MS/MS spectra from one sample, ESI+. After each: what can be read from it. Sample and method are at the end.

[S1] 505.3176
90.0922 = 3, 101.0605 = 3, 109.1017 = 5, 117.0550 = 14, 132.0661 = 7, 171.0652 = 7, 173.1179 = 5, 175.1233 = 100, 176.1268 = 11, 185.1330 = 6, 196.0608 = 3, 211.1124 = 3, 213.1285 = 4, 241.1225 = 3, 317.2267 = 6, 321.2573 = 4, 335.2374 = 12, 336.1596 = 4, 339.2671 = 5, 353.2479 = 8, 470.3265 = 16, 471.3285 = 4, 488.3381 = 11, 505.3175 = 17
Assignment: By mass alone: 132.0661 C5H10NO3+, 117.0550 C5H9O3+. Candidate ion formulas, none certain: C30H41N4O3+ 0.13. Eluted at 521 s.

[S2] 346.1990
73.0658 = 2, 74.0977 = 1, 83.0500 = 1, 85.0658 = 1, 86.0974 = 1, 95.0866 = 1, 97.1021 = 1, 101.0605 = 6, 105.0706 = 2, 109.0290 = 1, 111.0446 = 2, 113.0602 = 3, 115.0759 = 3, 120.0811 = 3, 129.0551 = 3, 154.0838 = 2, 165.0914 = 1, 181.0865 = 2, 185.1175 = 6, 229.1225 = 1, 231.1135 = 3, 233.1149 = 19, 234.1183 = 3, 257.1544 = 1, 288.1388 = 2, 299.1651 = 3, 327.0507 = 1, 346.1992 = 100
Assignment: Tentative composition C18H29NNaO4+. Eluted at 522 s.
Peak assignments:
- 73.0658 C4H9O+
- 83.0500 C5H7O+
- 85.0658 C5H9O+
- 86.0974 C5H12N+
- 95.0866 C7H11+
- 97.1021 C7H13+
- 101.0605 C5H9O2+
- 105.0706 C8H9+
- 109.0290 C6H5O2+
- 111.0446 C6H7O2+
- 113.0602 C6H9O2+
- 115.0759 C6H11O2+
- 120.0811 C8H10N+
- 129.0551 C6H9O3+
- 154.0838 C6H13NNaO2+
- 165.0914 C10H13O2+
- 181.0865 C10H13O3+
- 185.1175 C10H17O3+
- 229.1225 C15H17O2+
- 233.1149 C12H18NaO3+
- 257.1544 C17H21O2+ loss of CH8NNaO2
- 346.1992 C18H29NNaO4+ (precursor)

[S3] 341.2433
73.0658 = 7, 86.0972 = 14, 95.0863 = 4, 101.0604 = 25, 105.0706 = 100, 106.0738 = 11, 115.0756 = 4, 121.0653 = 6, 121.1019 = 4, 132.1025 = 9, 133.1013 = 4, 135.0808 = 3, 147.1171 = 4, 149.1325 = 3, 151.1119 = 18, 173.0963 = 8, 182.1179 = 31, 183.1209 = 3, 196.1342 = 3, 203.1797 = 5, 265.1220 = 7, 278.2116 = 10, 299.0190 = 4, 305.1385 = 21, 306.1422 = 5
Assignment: Likely JA-L-Ile, CCC=CCC1C(=O)CCC1CC(=O)NC(C(=O)O)C(C)CC or a close isomer (C18H29NO4, [M+NH4]+). Likely class: Carboxylic acids and derivatives. Eluted at 526 s.
Peak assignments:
- 73.0658 C4H9O+
- 86.0972 C5H12N+
- 101.0604 C5H9O2+
- 105.0706 C8H9+
- 115.0756 C6H11O2+
- 121.0653 C8H9O+
- 132.1025 C6H14NO2+
- 151.1119 C10H15O+
- 173.0963 C12H13O+
- 182.1179 C10H16NO2+
- 203.1797 C15H23+
- 278.2116 C17H28NO2+ loss of CH5NO2
Structure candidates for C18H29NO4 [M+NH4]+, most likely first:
- JA-L-Ile, CCC=CCC1C(=O)CCC1CC(=O)NC(C(=O)O)C(C)CC: 0.30
- CCC=CCC1C(=O)CCC1CC(=O)NC(CC(C)C)C(=O)O: 0.06
- something else: 0.64

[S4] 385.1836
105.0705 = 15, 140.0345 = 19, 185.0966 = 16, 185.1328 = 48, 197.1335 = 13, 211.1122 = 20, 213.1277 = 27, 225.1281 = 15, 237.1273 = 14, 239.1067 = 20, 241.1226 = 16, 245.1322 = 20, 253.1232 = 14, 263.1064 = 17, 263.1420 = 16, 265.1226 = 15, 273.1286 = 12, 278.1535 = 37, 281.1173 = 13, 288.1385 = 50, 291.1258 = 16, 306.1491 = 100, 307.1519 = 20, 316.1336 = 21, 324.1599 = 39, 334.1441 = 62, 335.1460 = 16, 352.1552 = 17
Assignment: Likely calcium adduct ion: CaC17H33N2O3S+. Eluted at 529 s.

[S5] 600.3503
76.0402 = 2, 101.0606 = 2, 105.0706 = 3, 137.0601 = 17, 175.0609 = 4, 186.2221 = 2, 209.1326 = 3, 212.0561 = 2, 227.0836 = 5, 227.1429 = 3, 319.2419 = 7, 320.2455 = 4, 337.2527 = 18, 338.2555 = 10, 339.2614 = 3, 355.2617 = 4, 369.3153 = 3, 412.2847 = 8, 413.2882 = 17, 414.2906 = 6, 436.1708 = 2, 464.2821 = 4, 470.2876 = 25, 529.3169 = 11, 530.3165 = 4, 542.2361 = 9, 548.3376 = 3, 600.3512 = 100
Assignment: Tentative composition C32H51NNaO8+. This ion alone may not settle the call. Eluted at 525 s.
Peak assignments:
- 76.0402 C2H6NO2+
- 101.0606 C5H9O2+
- 105.0706 C8H9+
- 137.0601 C8H9O2+
- 175.0609 C7H11O5+
- 186.2221 C12H28N+
- 209.1326 C16H17+
- 212.0561 C9H10NO5+
- 227.1429 C16H19O+
- 320.2455 C16H34NO5+
- 338.2555 C16H36NO6+
- 355.2617 C22H36NaO2+
- 413.2882 C21H42NaO6+
- 464.2821 C29H38NO4+
- 470.2876 C26H41NNaO5+
- 600.3512 C32H51NNaO8+ (precursor)

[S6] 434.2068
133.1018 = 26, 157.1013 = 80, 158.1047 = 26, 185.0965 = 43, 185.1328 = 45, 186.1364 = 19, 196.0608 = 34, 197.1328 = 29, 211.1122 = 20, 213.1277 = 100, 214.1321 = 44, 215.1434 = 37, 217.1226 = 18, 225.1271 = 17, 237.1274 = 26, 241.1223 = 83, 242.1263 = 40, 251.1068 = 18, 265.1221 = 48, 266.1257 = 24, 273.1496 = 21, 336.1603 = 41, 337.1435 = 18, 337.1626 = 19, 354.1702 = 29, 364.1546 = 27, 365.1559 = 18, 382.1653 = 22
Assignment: By mass alone: 157.1013 C12H13+, 133.1018 C10H13+. Candidate ion formulas, none certain: C25H28N3O4+ 0.43. Eluted at 527 s.

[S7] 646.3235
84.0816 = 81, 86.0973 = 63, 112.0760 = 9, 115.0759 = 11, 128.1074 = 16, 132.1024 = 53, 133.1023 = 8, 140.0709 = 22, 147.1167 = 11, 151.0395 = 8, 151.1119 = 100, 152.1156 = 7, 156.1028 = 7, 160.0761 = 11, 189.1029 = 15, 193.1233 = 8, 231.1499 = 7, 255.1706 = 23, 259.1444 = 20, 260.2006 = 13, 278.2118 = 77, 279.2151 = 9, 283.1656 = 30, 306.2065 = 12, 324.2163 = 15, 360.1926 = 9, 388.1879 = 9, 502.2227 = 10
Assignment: By mass alone: 156.1028 C8H14NO2+, 147.1167 C11H15+, 133.1023 C10H13+, 86.0973 C5H12N+, 84.0816 C5H10N+. Possible markers: 86.0973 (leucine or isoleucine immonium), 84.0816 (lysine or pipecolate immonium). Eluted at 522 s.

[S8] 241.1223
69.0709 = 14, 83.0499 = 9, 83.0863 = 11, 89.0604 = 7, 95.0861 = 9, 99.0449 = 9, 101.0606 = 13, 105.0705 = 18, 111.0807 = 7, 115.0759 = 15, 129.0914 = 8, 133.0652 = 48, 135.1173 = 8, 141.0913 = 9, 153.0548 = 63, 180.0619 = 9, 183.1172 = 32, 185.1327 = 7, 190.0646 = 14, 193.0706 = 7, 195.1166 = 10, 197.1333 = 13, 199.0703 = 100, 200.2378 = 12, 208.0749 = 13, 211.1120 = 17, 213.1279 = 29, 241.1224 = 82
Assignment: Tentative composition C16H17O2+. Eluted at 527 s.
Peak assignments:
- 69.0709 C5H9+
- 83.0499 C5H7O+
- 83.0863 C6H11+
- 95.0861 C7H11+
- 99.0449 C5H7O2+
- 101.0606 C5H9O2+
- 105.0705 C8H9+
- 111.0807 C7H11O+
- 115.0759 C6H11O2+
- 133.0652 C9H9O+
- 141.0913 C8H13O2+
- 183.1172 C14H15+ loss of C2H2O2
- 185.1327 C14H17+ loss of C2O2
- 195.1166 C15H15+ loss of CH2O2
- 197.1333 C15H17+ loss of CO2
- 211.1120 C15H15O+ loss of CH2O
- 213.1279 C15H17O+ loss of CO
- 241.1224 C16H17O2+ (precursor)

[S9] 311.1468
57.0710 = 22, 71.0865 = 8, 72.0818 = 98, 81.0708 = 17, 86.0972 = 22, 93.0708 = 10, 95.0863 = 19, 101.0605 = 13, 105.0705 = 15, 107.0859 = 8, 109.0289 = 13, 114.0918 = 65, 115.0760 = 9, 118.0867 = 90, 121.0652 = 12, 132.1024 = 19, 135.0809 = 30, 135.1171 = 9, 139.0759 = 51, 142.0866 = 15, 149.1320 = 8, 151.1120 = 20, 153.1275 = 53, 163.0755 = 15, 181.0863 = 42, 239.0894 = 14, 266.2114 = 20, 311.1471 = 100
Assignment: By mass alone: 135.1171 C10H15+, 118.0867 C5H12NO2+, 115.0760 C6H11O2+, 107.0859 C8H11+, 105.0705 C8H9+, 101.0605 C5H9O2+, 95.0863 C7H11+, 93.0708 C7H9+, 86.0972 C5H12N+, 81.0708 C6H9+, 72.0818 C4H10N+, 71.0865 C5H11+, 57.0710 C4H9+. Possible markers: 86.0972 (leucine or isoleucine immonium). Eluted at 521 s.

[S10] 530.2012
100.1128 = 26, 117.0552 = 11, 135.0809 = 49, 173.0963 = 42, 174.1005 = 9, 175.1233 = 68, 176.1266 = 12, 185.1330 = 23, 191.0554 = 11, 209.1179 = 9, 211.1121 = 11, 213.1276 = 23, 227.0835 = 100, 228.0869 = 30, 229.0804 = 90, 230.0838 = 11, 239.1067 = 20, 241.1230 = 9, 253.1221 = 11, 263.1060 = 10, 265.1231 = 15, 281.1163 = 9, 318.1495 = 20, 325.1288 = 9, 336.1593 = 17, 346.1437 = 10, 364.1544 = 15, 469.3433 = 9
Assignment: Ion C27H32NO10+, likely [M+H]+ of C27H31NO10; structure open. This scan alone may not settle the call. Eluted at 524 s.
Peak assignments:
- 100.1128 C6H14N+
- 117.0552 C5H9O3+
- 135.0809 C9H11O+
- 173.0963 C12H13O+
- 185.1330 C14H17+
- 191.0554 C7H11O6+
- 209.1179 C12H17O3+
- 211.1121 C15H15O+
- 213.1276 C15H17O+
- 239.1067 C16H15O2+
- 241.1230 C16H17O2+
- 253.1221 C17H17O2+
- 263.1060 C18H15O2+
- 265.1231 C18H17O2+
- 318.1495 C21H20NO2+
- 325.1288 C16H21O7+
- 336.1593 C21H22NO3+
- 346.1437 C22H20NO3+
- 364.1544 C22H22NO4+

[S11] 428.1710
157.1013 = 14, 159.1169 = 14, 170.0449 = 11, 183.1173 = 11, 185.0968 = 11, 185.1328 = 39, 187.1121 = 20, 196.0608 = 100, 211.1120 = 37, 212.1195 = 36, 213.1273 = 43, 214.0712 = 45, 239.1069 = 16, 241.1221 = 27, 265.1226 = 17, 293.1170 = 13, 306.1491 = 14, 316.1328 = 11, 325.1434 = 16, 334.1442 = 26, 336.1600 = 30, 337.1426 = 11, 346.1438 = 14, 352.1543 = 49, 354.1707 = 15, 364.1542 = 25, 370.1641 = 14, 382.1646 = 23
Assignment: Likely calcium adduct ion: CaC17H30N3O7+. Eluted at 520 s.

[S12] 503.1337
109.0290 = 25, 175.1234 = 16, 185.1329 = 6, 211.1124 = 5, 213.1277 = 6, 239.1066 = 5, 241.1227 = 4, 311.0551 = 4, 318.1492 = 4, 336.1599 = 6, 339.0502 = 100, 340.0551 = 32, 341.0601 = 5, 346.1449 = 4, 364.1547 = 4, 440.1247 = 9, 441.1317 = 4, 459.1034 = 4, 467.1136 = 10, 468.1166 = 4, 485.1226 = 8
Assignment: By mass alone: 109.0290 C6H5O2+. Candidate ion formulas, none certain: C20H27N2O11S+ 0.37. Eluted at 527 s.

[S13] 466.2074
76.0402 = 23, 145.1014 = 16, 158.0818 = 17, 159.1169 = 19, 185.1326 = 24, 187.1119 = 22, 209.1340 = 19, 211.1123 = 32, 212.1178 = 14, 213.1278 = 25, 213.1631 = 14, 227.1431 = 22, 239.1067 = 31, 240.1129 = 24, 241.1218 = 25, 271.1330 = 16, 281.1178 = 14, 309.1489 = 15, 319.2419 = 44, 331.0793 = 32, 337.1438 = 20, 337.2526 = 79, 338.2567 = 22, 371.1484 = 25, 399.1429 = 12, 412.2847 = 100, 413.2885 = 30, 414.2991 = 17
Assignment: By mass alone: 159.1169 C12H15+, 145.1014 C11H13+, 76.0402 C2H6NO2+. Eluted at 519 s.

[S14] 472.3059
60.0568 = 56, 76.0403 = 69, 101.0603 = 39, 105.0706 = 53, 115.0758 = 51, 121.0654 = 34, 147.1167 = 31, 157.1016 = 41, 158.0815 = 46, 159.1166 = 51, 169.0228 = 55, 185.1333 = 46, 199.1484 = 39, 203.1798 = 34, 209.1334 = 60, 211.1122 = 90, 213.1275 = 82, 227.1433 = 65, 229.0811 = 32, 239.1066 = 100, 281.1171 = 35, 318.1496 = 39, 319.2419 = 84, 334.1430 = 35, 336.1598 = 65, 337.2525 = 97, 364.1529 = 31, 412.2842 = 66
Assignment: Ion C28H42NO5+, likely [M+H-2H2O]+ of C28H45NO7; structure open. Likely class: Steroids and steroid derivatives. Eluted at 520 s.
Peak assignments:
- 76.0403 C2H6NO2+
- 101.0603 C5H9O2+
- 105.0706 C8H9+
- 115.0758 C6H11O2+
- 121.0654 C8H9O+
- 147.1167 C11H15+
- 157.1016 C12H13+
- 158.0815 C7H12NO3+
- 159.1166 C12H15+
- 185.1333 C14H17+
- 199.1484 C15H19+
- 203.1798 C15H23+
- 209.1334 C16H17+
- 211.1122 C15H15O+
- 213.1275 C15H17O+
- 227.1433 C16H19O+
- 239.1066 C16H15O2+
- 319.2419 C24H31+
- 337.2525 C24H33O+
- 412.2842 C26H38NO3+ loss of C2H4O2
Structure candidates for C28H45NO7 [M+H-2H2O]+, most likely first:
- CC(=O)OC1CC2C(C(O)CC3CC(O)CCC32C)C2CCC(C(C)CCC(=O)NCC(=O)O)C12C (in silico): 0.08
- CC(=O)OC1CC2CC(O)CCC2(C)C2CC(O)C3(C)C(C(C)CCC(=O)NCC(=O)O)CCC3C12 (in silico): 0.07
- something else: 0.85

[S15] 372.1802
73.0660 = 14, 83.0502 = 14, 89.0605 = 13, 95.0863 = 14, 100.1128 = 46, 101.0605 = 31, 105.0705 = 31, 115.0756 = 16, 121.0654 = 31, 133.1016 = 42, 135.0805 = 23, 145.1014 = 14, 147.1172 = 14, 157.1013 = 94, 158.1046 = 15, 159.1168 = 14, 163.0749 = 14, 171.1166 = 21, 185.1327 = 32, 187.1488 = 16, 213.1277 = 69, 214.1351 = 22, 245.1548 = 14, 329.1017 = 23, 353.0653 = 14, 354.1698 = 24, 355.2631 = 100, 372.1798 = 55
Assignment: Ion C21H26NO5+, likely [M+H]+ of C21H25NO5; structure open. Eluted at 526 s.
Peak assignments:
- 73.0660 C4H9O+
- 83.0502 C5H7O+
- 95.0863 C7H11+
- 100.1128 C6H14N+
- 101.0605 C5H9O2+
- 105.0705 C8H9+
- 115.0756 C6H11O2+
- 121.0654 C8H9O+
- 133.1016 C10H13+
- 135.0805 C9H11O+
- 145.1014 C11H13+
- 147.1172 C11H15+
- 157.1013 C12H13+
- 159.1168 C12H15+
- 163.0749 C10H11O2+
- 171.1166 C13H15+
- 185.1327 C14H17+
- 187.1488 C14H19+
- 213.1277 C15H17O+
- 214.1351 C15H18O+•
- 245.1548 C16H21O2+
- 354.1698 C21H24NO4+ loss of H2O
- 372.1798 C21H26NO5+ (precursor)

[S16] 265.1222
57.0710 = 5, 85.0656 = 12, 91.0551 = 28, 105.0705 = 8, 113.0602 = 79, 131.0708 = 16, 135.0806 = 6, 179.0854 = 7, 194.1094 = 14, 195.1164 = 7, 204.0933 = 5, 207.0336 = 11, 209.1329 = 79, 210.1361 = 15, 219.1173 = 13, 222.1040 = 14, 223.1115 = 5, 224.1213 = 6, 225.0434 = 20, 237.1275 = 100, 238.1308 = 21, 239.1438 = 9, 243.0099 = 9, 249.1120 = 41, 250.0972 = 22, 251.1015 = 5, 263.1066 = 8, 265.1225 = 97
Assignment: Ion C18H17O2+, likely [M+H]+ of C18H16O2; structure open. Eluted at 529 s.
Peak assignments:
- 57.0710 C4H9+
- 85.0656 C5H9O+
- 91.0551 C7H7+
- 105.0705 C8H9+
- 113.0602 C6H9O2+
- 135.0806 C9H11O+
- 179.0854 C14H11+ loss of C4H6O2
- 194.1094 C15H14+•
- 195.1164 C15H15+ loss of C3H2O2
- 209.1329 C16H17+ loss of C2O2
- 219.1173 C17H15+ loss of CH2O2
- 222.1040 C16H14O+•
- 223.1115 C16H15O+ loss of C2H2O
- 237.1275 C17H17O+ loss of CO
- 265.1225 C18H17O2+ (precursor)

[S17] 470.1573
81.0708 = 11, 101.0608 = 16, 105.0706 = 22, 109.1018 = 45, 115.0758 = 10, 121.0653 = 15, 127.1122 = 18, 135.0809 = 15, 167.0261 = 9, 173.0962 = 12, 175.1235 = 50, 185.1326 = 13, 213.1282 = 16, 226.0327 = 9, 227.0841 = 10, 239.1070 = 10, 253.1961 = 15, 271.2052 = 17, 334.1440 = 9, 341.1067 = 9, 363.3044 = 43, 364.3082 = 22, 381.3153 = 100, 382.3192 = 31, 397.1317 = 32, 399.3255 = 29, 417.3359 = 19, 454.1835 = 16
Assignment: By mass alone: 109.1018 C8H13+, 105.0706 C8H9+, 101.0608 C5H9O2+, 81.0708 C6H9+. Eluted at 529 s.

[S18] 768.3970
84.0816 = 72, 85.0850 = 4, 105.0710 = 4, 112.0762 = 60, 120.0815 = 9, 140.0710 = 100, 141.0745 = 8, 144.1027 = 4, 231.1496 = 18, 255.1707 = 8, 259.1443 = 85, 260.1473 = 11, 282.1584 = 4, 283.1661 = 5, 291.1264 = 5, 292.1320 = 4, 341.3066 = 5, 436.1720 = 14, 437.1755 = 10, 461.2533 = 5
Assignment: By mass alone: 120.0815 C8H10N+, 112.0762 C6H10NO+, 84.0816 C5H10N+. Possible markers: 84.0816 (lysine or pipecolate immonium). Eluted at 521 s.

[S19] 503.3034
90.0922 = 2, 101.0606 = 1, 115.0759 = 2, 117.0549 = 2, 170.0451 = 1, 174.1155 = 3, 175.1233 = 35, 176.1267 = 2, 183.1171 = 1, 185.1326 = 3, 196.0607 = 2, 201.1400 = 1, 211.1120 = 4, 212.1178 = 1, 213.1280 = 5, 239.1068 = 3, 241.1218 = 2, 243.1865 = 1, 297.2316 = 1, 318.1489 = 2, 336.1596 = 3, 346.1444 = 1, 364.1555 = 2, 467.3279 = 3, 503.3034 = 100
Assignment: By mass alone: 115.0759 C6H11O2+, 90.0922 C4H12NO+. Eluted at 523 s.

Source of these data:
Organism: Fusarium fujikuroi
MS platform: Q Exactive
Sample metadata: material: culture extract; treatment: unconditioned medium control; medium: low-nitrogen ICI medium (6 mM NH4NO3)
Study: Fusarium
